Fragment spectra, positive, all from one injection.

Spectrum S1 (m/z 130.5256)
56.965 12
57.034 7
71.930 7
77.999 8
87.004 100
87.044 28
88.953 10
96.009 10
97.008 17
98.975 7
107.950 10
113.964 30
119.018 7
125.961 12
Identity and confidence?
Not annotated. Observed at 0.5 min.

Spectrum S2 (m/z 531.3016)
73.029 100 C3H5O2+
89.060 52 C4H9O2+
124.085 7
133.086 43
261.035 7
305.077 7
323.166 7
489.023 8
Which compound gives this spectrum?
Ion formula probably C23H47O13+. Observed at 1.1 min.
Chance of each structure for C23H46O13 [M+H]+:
  O=C(O)CCOCCOCCOCCOCCOCCOCCOCCOCCOCCOCCO 0.11
  O=COCCOCCOCCOCCOCCOCCOCCOCCOCCOCCOCCO (in silico) 0.07
  COC(=O)COCCOCCOCCOCCOCCOCCOCCOCCOCCOCCO 0.06
  other 0.76

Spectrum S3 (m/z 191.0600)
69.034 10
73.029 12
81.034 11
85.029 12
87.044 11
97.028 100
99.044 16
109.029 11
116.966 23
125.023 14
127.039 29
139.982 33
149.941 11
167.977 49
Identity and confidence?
Fragments with one fitting formula: 87.044 C4H7O2+, 85.029 C4H5O2+, 73.029 C3H5O2+, 69.034 C4H5O+. Observed at 1.9 min.

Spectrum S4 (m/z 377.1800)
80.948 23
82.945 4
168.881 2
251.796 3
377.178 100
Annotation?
Ion formula probably C15H30NaO9+. Another ion of the same compound would help confirm this. Observed at 4.4 min.

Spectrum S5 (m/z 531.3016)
73.029 100 C3H5O2+
80.948 21
87.044 7 C4H7O2+
89.060 57 C4H9O2+
133.086 30
359.094 4
405.960 5
Annotation?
Ion formula probably C23H47O13+. Observed at 5.3 min.
Chance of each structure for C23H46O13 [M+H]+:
  O=C(O)CCOCCOCCOCCOCCOCCOCCOCCOCCOCCOCCO 0.11
  O=COCCOCCOCCOCCOCCOCCOCCOCCOCCOCCOCCO (in silico) 0.07
  COC(=O)COCCOCCOCCOCCOCCOCCOCCOCCOCCOCCO 0.06
  other 0.76

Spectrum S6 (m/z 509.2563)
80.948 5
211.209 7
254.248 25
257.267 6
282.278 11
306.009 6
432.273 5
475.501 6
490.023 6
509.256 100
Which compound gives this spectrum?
Ion formula C21H42NaO12+; adduct and structure open. Another ion of the same compound would help confirm this. Observed at 7.4 min.

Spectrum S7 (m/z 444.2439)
73.029 100 C3H5O2+
80.948 24
82.945 6
89.060 63 C4H9O2+
90.977 11
113.091 5
133.086 28
177.112 12 C8H17O4+
387.267 5
395.685 6
Annotation?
C18H38NO11+; most likely C18H34O11 as [M+NH4]+. No structure assigned. Class: Carboxylic acids and derivatives. Observed at 8.1 min.
Chance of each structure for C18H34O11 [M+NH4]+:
  O=C(O)CCOCCOCCOCCOCCOCCOCCOCCC(=O)O 0.15
  O=COCCOCCOCCOCCOCCOCCOCCOCCOC=O (in silico) 0.14
  other 0.71

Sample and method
Acquired on: Q Exactive
Method: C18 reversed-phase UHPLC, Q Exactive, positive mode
Run type: blank
Title: EMP 500 Metabolomics
Accession: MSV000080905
